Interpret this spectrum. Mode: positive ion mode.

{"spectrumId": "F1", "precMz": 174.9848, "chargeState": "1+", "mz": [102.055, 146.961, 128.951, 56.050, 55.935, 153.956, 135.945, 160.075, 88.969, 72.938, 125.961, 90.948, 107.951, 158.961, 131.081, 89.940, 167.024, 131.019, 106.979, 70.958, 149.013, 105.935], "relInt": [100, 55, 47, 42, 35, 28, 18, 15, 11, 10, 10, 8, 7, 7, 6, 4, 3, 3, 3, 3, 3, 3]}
Likely inorganic or metal-containing ion. Confidence 0.80. tR 3.0 min.

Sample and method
Source: Homo sapiens
Study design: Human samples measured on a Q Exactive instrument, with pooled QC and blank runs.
Run details: method: Q Exactive
Study: data grenoble-08-06-2020-blabla
